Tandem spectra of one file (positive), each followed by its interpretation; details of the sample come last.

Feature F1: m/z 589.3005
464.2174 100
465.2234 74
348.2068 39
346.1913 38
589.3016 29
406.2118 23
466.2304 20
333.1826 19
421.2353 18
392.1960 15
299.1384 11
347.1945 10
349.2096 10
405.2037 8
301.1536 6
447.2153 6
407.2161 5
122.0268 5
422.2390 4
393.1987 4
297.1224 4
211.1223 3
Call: C33H41N4O6+; most likely C33H40N4O6 as [M+H]+. No structure assigned. Likely class: Tetrapyrroles and derivatives. It comes off at 3.7 min.
Candidates for C33H40N4O6 [M+H]+, with the chance of each: CC=C1C(=CC2=NC(=Cc3[nH]c(CC4NC(=O)C(CC)=C4C)c(C)c3CCC(=O)O)C(CCC(=O)O)=C2C)NC(=O)C1C (in silico) (0.10); other (0.90)
Peak assignments: 299.1384 = C17H19N2O3+; 301.1536 = C17H21N2O3+; 346.1913 = C22H24N3O+; 348.2068 = C22H26N3O+; 392.1960 = C23H26N3O3+; 406.2118 = C24H28N3O3+; 447.2153 = C28H31O5+; 464.2174 = C26H30N3O5+; 465.2234 = C28H33O6+; 466.2304 = C26H32N3O5+; 589.3016 = C33H41N4O6+ precursor

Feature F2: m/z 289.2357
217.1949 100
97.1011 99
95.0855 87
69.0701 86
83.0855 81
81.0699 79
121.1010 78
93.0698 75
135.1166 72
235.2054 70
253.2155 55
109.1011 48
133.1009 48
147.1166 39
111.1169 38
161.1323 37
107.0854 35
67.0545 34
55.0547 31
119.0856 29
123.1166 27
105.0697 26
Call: C16H33O4+; most likely C16H32O4 as [M+H]+. No structure assigned. Likely class: Fatty Acyls. It comes off at 3.9 min.
Candidates for C16H32O4 [M+H]+, with the chance of each: 10,16-dihydroxyhexadecanoic acid, O=C(O)CCCCCCCCC(O)CCCCCCO (0.13); 9,16-dihydroxy-palmitic acid, O=C(O)CCCCCCCC(O)CCCCCCCO (0.05); 11,16-dihydroxyhexadecanoic acid, O=C(O)CCCCCCCCCC(O)CCCCCO (0.03); other (0.79)
Peak assignments: 55.0547 = C4H7+; 67.0545 = C5H7+; 69.0701 = C5H9+; 81.0699 = C6H9+; 83.0855 = C6H11+; 93.0698 = C7H9+; 95.0855 = C7H11+; 97.1011 = C7H13+; 105.0697 = C8H9+; 107.0854 = C8H11+; 109.1011 = C8H13+; 111.1169 = C8H15+; 119.0856 = C9H11+; 121.1010 = C9H13+; 123.1166 = C9H15+; 133.1009 = C10H13+; 135.1166 = C10H15+; 147.1166 = C11H15+; 217.1949 = C16H25+ (H8O4 lost); 235.2054 = C16H27O+ (3 H2O lost); 253.2155 = C16H29O2+ (2 H2O lost)

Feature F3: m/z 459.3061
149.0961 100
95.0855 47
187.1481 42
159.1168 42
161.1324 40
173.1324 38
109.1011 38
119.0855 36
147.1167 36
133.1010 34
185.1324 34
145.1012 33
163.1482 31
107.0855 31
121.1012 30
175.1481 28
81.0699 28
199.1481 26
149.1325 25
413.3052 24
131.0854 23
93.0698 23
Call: Best ion formula, uncertain: C28H43O5+. This scan alone may not settle the call. It comes off at 4.0 min.
Peak assignments: 81.0699 = C6H9+; 93.0698 = C7H9+; 95.0855 = C7H11+; 107.0855 = C8H11+; 109.1011 = C8H13+; 119.0855 = C9H11+; 121.1012 = C9H13+; 131.0854 = C10H11+; 133.1010 = C10H13+; 145.1012 = C11H13+; 147.1167 = C11H15+; 149.0961 = C10H13O+; 149.1325 = C11H17+; 159.1168 = C12H15+; 161.1324 = C12H17+; 163.1482 = C12H19+; 173.1324 = C13H17+; 175.1481 = C13H19+; 185.1324 = C14H17+; 187.1481 = C14H19+; 199.1481 = C15H19+; 413.3052 = C27H41O3+ (CH2O2 lost)

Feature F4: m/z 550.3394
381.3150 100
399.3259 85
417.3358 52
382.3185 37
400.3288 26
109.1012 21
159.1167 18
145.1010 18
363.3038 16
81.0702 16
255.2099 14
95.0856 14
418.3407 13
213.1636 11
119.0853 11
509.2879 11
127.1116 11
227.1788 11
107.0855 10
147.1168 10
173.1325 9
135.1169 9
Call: C27H52NO8S+; most likely C27H48O8S as [M+NH4]+. No structure assigned. It comes off at 3.9 min.

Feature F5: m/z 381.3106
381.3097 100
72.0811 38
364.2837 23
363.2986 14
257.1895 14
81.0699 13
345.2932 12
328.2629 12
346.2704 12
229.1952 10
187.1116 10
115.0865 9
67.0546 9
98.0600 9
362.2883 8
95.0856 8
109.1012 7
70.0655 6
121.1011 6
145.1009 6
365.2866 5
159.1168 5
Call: C22H41N2O3+; most likely C22H40N2O3 as [M+H]+. No structure assigned. This scan alone may not settle the call. It comes off at 4.0 min.
Peak assignments: 67.0546 = C5H7+; 70.0655 = C4H8N+; 72.0811 = C4H10N+; 81.0699 = C6H9+; 95.0856 = C7H11+; 98.0600 = C5H8NO+; 109.1012 = C8H13+; 115.0865 = C5H11N2O+; 121.1011 = C9H13+; 145.1009 = C11H13+; 159.1168 = C12H15+; 187.1116 = C13H15O+; 328.2629 = C22H34NO+ (2 H2O + NH3 lost); 363.2986 = C22H39N2O2+ (H2O lost); 364.2837 = C22H38NO3+ (NH3 lost); 381.3097 = C22H41N2O3+ precursor

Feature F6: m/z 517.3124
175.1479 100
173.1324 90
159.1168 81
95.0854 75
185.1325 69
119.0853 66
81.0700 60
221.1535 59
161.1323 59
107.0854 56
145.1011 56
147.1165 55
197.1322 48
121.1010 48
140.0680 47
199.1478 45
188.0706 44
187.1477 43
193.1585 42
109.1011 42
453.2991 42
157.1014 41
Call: C30H45O7+; most likely C30H44O7 as [M+H]+. No structure assigned. It comes off at 3.9 min.
Peak assignments: 81.0700 = C6H9+; 95.0854 = C7H11+; 107.0854 = C8H11+; 109.1011 = C8H13+; 119.0853 = C9H11+; 121.1010 = C9H13+; 145.1011 = C11H13+; 147.1165 = C11H15+; 157.1014 = C12H13+; 159.1168 = C12H15+; 161.1323 = C12H17+; 173.1324 = C13H17+; 175.1479 = C13H19+; 185.1325 = C14H17+; 187.1477 = C14H19+; 193.1585 = C13H21O+; 197.1322 = C15H17+; 199.1478 = C15H19+; 221.1535 = C14H21O2+; 453.2991 = C29H41O4+ (CH2O2 + H2O lost)

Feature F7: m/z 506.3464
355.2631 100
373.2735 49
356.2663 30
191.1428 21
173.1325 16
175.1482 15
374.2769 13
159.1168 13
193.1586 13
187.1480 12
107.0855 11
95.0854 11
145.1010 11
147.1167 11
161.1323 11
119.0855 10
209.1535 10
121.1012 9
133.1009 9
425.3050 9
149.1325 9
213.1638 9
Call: C29H48NO6+; most likely C29H44O6 as [M+NH4]+. No structure assigned. It comes off at 4.0 min.
Peak assignments: 95.0854 = C7H11+; 107.0855 = C8H11+; 119.0855 = C9H11+; 121.1012 = C9H13+; 133.1009 = C10H13+; 145.1010 = C11H13+; 147.1167 = C11H15+; 149.1325 = C11H17+; 159.1168 = C12H15+; 161.1323 = C12H17+; 173.1325 = C13H17+; 175.1482 = C13H19+; 187.1480 = C14H19+; 191.1428 = C13H19O+; 193.1586 = C13H21O+; 209.1535 = C13H21O2+; 213.1638 = C16H21+; 355.2631 = C24H35O2+; 373.2735 = C24H37O3+; 425.3050 = C28H41O3+ (CH7NO3 lost)

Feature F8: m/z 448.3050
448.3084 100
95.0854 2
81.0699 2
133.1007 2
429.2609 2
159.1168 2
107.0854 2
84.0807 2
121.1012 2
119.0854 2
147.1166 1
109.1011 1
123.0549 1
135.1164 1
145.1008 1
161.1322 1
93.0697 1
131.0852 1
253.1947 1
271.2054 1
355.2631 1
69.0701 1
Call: Best ion formula, uncertain: C26H42NO5+. This scan alone may not settle the call. It comes off at 3.8 min.
Peak assignments: 69.0701 = C5H9+; 81.0699 = C6H9+; 84.0807 = C5H10N+; 93.0697 = C7H9+; 95.0854 = C7H11+; 107.0854 = C8H11+; 109.1011 = C8H13+; 119.0854 = C9H11+; 121.1012 = C9H13+; 131.0852 = C10H11+; 133.1007 = C10H13+; 135.1164 = C10H15+; 145.1008 = C11H13+; 147.1166 = C11H15+; 159.1168 = C12H15+; 161.1322 = C12H17+; 253.1947 = C19H25+; 271.2054 = C19H27O+; 355.2631 = C24H35O2+ (C2H7NO3 lost); 448.3084 = C26H42NO5+ precursor

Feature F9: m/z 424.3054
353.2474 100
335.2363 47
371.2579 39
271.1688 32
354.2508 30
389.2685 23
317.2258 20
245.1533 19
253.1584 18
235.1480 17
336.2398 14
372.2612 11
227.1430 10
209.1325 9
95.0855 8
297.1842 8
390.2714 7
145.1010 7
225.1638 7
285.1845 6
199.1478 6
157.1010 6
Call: Tentatively 7-Ketodeoxycholic acid, CC(CCC(=O)O)C1CCC2C3C(=O)CC4CC(O)CCC4(C)C3CC(O)C12C (C24H38O5, [M+NH4]+). Likely class: Steroids and steroid derivatives. It comes off at 4.0 min.
Candidates for C24H38O5 [M+NH4]+, with the chance of each: 7-Ketodeoxycholic acid, CC(CCC(=O)O)C1CCC2C3C(=O)CC4CC(O)CCC4(C)C3CC(O)C12C (0.67); other (0.33)
Peak assignments: 95.0855 = C7H11+; 145.1010 = C11H13+; 157.1010 = C12H13+; 199.1478 = C15H19+; 209.1325 = C16H17+; 225.1638 = C17H21+; 227.1430 = C16H19O+; 335.2363 = C24H31O+ (H11NO4 lost); 353.2474 = C24H33O2+ (H9NO3 lost); 371.2579 = C24H35O3+ (2 H2O + NH3 lost); 389.2685 = C24H37O4+ (H2O + NH3 lost)

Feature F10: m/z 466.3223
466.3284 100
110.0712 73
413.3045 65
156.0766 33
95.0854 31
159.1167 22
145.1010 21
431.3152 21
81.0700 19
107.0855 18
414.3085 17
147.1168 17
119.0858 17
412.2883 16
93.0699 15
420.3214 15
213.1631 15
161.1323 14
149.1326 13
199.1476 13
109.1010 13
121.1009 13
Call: Best ion formula, uncertain: C25H44N3O5+. It comes off at 3.9 min.
Candidates for C25H43N3O5 [M+H]+, with the chance of each: O=C(O)CCCCCCCCCCCCCCCCCC(=O)NC(Cc1cnc[nH]1)C(=O)O (in silico) (0.10); other (0.90)
Peak assignments: 81.0700 = C6H9+; 93.0699 = C7H9+; 95.0854 = C7H11+; 107.0855 = C8H11+; 109.1010 = C8H13+; 110.0712 = C5H8N3+; 119.0858 = C9H11+; 121.1009 = C9H13+; 145.1010 = C11H13+; 147.1168 = C11H15+; 149.1326 = C11H17+; 156.0766 = C6H10N3O2+; 159.1167 = C12H15+; 161.1323 = C12H17+; 199.1476 = C15H19+; 213.1631 = C16H21+; 413.3045 = C25H39N3O2+•; 420.3214 = C24H42N3O3+ (CH2O2 lost); 431.3152 = C25H41N3O3+•; 466.3284 = C25H44N3O5+ precursor

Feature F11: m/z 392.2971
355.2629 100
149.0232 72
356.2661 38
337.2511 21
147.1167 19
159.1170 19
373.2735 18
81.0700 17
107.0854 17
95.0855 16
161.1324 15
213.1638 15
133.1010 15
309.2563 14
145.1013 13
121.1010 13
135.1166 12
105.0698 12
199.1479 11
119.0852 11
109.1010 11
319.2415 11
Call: Fragments with one fitting formula: 161.1324 C12H17+, 159.1170 C12H15+, 147.1167 C11H15+, 145.1013 C11H13+, 135.1166 C10H15+, 133.1010 C10H13+, 121.1010 C9H13+, 119.0852 C9H11+, 109.1010 C8H13+, 107.0854 C8H11+, 105.0698 C8H9+, 95.0855 C7H11+, 81.0700 C6H9+. No confident formula. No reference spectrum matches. It comes off at 3.7 min.

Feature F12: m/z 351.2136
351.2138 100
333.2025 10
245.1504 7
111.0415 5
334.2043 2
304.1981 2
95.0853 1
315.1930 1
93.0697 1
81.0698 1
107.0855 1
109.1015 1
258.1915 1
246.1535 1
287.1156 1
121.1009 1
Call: C18H32NaO5+; most likely C18H32O5 as [M+Na]+. No structure assigned. It comes off at 3.9 min.
Peak assignments: 81.0698 = C6H9+; 93.0697 = C7H9+; 95.0853 = C7H11+; 107.0855 = C8H11+; 109.1015 = C8H13+; 111.0415 = C4H8NaO2+; 121.1009 = C9H13+; 245.1504 = C14H22NaO2+; 333.2025 = C18H30NaO4+ (H2O lost); 351.2138 = C18H32NaO5+ precursor

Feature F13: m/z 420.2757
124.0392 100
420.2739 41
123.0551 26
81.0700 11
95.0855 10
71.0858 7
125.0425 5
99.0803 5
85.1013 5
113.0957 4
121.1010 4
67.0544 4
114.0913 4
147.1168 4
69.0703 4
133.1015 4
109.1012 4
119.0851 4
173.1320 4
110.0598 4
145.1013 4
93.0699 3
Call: Best ion formula, uncertain: C24H38NO5+. This scan alone may not settle the call. It comes off at 3.8 min.
Peak assignments: 67.0544 = C5H7+; 71.0858 = C5H11+; 81.0700 = C6H9+; 85.1013 = C6H13+; 95.0855 = C7H11+; 99.0803 = C6H11O+; 113.0957 = C7H13O+; 121.1010 = C9H13+; 147.1168 = C11H15+; 420.2739 = C24H38NO5+ precursor

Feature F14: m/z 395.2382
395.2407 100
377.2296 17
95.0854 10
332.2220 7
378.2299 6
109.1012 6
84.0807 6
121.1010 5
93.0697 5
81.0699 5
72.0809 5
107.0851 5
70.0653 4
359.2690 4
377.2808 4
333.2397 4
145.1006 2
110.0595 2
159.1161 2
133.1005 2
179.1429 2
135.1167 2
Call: Losses from the precursor: H2O to 377.2296. Fragments with one fitting formula: 145.1006 C11H13+, 135.1167 C10H15+, 133.1005 C10H13+, 121.1010 C9H13+, 109.1012 C8H13+, 107.0851 C8H11+, 95.0854 C7H11+, 93.0697 C7H9+, 84.0807 C5H10N+, 81.0699 C6H9+, 72.0809 C4H10N+, 70.0653 C4H8N+. No confident formula. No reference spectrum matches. It comes off at 3.7 min.

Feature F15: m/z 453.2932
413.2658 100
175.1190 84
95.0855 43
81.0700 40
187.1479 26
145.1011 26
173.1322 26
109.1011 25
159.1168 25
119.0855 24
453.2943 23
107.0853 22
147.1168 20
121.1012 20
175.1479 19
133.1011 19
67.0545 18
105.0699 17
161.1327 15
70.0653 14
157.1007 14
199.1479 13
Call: Best ion formula, uncertain: C24H41N2O6+. This scan alone may not settle the call. It comes off at 3.8 min.
Peak assignments: 67.0545 = C5H7+; 70.0653 = C4H8N+; 81.0700 = C6H9+; 95.0855 = C7H11+; 105.0699 = C8H9+; 107.0853 = C8H11+; 109.1011 = C8H13+; 119.0855 = C9H11+; 121.1012 = C9H13+; 133.1011 = C10H13+; 145.1011 = C11H13+; 147.1168 = C11H15+; 157.1007 = C12H13+; 159.1168 = C12H15+; 161.1327 = C12H17+; 173.1322 = C13H17+; 175.1479 = C13H19+; 187.1479 = C14H19+; 199.1479 = C15H19+; 413.2658 = C21H37N2O6+ (C3H4 lost); 453.2943 = C24H41N2O6+ precursor

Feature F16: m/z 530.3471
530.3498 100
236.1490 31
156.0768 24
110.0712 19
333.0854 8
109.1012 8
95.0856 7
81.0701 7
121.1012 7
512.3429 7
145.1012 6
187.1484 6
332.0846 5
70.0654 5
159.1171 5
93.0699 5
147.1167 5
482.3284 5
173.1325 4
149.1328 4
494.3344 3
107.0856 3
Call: Fragments with one fitting formula: 173.1325 C13H17+, 159.1171 C12H15+, 149.1328 C11H17+, 147.1167 C11H15+, 145.1012 C11H13+, 121.1012 C9H13+, 109.1012 C8H13+, 107.0856 C8H11+, 95.0856 C7H11+, 93.0699 C7H9+, 81.0701 C6H9+, 70.0654 C4H8N+. No confident formula. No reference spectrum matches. It comes off at 3.8 min.

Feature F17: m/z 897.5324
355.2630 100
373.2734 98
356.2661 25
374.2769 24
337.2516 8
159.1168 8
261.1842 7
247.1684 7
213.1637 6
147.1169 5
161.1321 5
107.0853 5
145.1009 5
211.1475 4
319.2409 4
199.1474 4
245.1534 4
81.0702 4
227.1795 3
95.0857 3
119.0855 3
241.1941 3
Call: Fragments with one fitting formula: 159.1168 C12H15+, 147.1169 C11H15+. No confident formula. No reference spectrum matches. It comes off at 3.8 min.

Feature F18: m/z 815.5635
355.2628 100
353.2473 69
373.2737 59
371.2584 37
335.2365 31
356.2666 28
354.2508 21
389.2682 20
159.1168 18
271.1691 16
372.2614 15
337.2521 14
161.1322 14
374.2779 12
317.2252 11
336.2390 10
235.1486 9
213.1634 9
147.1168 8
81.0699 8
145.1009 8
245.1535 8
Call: Fragments with one fitting formula: 161.1322 C12H17+, 159.1168 C12H15+, 147.1168 C11H15+, 145.1009 C11H13+, 81.0699 C6H9+. No confident formula. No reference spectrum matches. It comes off at 4.0 min.

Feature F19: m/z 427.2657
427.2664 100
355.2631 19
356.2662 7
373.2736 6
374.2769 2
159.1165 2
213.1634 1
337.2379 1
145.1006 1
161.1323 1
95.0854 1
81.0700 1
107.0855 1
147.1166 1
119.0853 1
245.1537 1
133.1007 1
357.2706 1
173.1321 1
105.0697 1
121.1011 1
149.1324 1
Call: The ion is C21H40NaO7+. Another ion of the same compound would help confirm this. It comes off at 3.7 min.

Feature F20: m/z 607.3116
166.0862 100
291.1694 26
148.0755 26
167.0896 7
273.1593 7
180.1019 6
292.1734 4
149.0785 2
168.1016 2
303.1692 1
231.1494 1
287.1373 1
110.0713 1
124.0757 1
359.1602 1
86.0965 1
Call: Best ion formula, uncertain: C33H43N4O7+. Likely class: Tetrapyrroles and derivatives. It comes off at 3.9 min.
Peak assignments: 148.0755 = C9H10NO+; 166.0862 = C9H12NO2+; 180.1019 = C10H14NO2+; 273.1593 = C16H21N2O2+; 291.1694 = C16H23N2O3+

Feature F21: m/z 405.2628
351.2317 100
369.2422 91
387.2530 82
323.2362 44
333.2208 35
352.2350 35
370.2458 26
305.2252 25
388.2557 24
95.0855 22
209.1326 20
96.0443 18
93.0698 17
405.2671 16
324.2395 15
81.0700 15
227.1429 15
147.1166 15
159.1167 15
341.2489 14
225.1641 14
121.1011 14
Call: C24H37O5+; most likely C24H36O5 as [M+H]+. No structure assigned. Likely class: Steroids and steroid derivatives. It comes off at 3.8 min.
Candidates for C24H36O5 [M+H]+, with the chance of each: 12alpha-hydroxy-3,7-diketocholanic acid, CC(CCC(=O)O)C1CCC2C3C(=O)CC4CC(=O)CCC4(C)C3CC(O)C12C (0.15); 3alpha,12alpha-Dihydroxy-6-oxo-5beta-chol-7-en-24-oic Acid, CC(CCC(=O)O)C1CCC2C3=CC(=O)C4CC(O)CCC4(C)C3CC(O)C21C (0.09); 6,7-diketolithocholic acid, CC(CCC(=O)O)C1CCC2C3C(=O)C(=O)C4CC(O)CCC4(C)C3CCC12C (0.04); 3alpha-Hydroxy-1,7-dioxo-5beta-cholan-24-oic Acid, CC(CCC(=O)O)C1CCC2C3C(=O)CC4CC(O)CC(=O)C4(C)C3CCC12C (0.04); 2beta,3beta-Dihydroxy-6-oxo-5alpha-chol-7-en-24-oic acid, CC(CCC(=O)O)C1CCC2C3=CC(=O)C4CC(O)C(O)CC4(C)C3CCC21C (0.03); other (0.65)
Peak assignments: 81.0700 = C6H9+; 93.0698 = C7H9+; 95.0855 = C7H11+; 121.1011 = C9H13+; 147.1166 = C11H15+; 159.1167 = C12H15+; 209.1326 = C16H17+; 225.1641 = C17H21+; 227.1429 = C16H19O+; 305.2252 = C23H29+; 323.2362 = C23H31O+ (CH6O4 lost); 333.2208 = C24H29O+ (H8O4 lost); 341.2489 = C23H33O2+ (CH2O2 + H2O lost); 351.2317 = C24H31O2+ (3 H2O lost); 369.2422 = C24H33O3+ (2 H2O lost); 387.2530 = C24H35O4+ (H2O lost); 405.2671 = C24H37O5+ precursor

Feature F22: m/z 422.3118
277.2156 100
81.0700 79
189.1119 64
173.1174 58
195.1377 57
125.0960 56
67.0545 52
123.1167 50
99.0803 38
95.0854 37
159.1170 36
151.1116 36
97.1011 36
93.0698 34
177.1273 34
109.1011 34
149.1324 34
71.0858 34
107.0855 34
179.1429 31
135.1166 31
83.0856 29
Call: Likely the lipid MG 18:1;O3 (C21H40O7, [M+NH4]+). It comes off at 3.7 min.
Peak assignments: 67.0545 = C5H7+; 71.0858 = C5H11+; 81.0700 = C6H9+; 83.0856 = C6H11+; 93.0698 = C7H9+; 95.0854 = C7H11+; 97.1011 = C7H13+; 99.0803 = C6H11O+; 107.0855 = C8H11+; 109.1011 = C8H13+; 123.1167 = C9H15+; 125.0960 = C8H13O+; 135.1166 = C10H15+; 149.1324 = C11H17+; 151.1116 = C10H15O+; 159.1170 = C12H15+; 173.1174 = C9H17O3+; 177.1273 = C12H17O+; 179.1429 = C12H19O+; 189.1119 = C9H17O4+; 195.1377 = C12H19O2+; 277.2156 = C18H29O2+

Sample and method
Source: Mus musculus
MS platform: Q Exactive
Study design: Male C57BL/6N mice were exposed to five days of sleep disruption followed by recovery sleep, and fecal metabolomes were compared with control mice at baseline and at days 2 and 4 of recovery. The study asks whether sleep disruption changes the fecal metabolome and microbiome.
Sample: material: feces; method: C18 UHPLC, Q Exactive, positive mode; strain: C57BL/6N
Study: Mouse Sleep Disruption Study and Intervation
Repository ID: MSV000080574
